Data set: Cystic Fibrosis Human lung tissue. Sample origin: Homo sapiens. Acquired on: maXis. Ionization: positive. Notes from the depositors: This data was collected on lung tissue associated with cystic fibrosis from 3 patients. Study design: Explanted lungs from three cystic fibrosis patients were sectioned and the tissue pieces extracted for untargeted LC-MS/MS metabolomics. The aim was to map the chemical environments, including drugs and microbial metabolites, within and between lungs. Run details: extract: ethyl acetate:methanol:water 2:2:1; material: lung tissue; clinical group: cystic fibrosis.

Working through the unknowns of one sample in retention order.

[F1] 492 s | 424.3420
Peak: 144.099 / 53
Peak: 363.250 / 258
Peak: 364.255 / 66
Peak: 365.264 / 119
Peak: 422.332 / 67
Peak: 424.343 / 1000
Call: Best ion formula, uncertain: C25H46NO4+. A better scan would help confirm this.

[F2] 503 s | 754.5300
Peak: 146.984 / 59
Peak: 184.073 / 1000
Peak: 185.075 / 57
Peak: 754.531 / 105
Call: Tentatively the lipid PC 34:4 (C42H76NO8P, [M+H]+).
Assigned peaks: 146.984 = C4H4O4P+

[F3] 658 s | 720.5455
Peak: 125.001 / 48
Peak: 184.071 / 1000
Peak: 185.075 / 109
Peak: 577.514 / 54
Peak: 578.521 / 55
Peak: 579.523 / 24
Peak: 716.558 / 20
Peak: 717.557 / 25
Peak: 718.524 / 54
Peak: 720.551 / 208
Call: Best ion formula, uncertain: C39H79NO8P+. A better scan would help confirm this.

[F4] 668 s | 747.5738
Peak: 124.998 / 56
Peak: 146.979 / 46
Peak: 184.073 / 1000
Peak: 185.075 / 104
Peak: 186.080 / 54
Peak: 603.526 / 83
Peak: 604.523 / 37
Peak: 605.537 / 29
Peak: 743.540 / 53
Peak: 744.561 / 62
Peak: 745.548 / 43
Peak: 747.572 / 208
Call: [M+H]+ of PC 33:1, C41H80NO8P. The selected precursor is its M+1 isotope peak.

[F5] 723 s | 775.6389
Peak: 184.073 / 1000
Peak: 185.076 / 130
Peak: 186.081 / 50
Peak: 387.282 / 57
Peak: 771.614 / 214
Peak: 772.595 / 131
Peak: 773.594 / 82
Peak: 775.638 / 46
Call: Likely the lipid PC O-36:1 (C44H88NO7P, [M+H]+). The selected precursor is its M+1 isotope peak.

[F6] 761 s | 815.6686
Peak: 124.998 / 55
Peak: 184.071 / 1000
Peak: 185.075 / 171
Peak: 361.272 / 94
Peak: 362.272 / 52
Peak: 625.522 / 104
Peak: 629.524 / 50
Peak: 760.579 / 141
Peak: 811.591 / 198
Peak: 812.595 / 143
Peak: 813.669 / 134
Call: Best ion formula, uncertain: C46H92N2O7P+. This ion alone may not settle the call.

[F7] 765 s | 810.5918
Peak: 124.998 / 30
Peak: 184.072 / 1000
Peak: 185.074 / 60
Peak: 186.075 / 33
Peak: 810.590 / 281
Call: Tentatively the lipid PC 38:4 (C46H84NO8P, [M+H]+). A better scan would help confirm this.

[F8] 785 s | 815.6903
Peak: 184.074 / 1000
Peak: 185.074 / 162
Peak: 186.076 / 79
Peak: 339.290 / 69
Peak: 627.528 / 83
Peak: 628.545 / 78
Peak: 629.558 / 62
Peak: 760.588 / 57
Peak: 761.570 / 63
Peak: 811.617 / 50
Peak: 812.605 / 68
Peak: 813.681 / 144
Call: Tentatively the lipid SM 42:1;O2 (C47H95N2O6P, [M+H]+). A better scan would help confirm this.

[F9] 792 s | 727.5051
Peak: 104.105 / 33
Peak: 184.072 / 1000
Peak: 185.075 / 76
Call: Best ion formula, uncertain: C39H72N2O8P+.
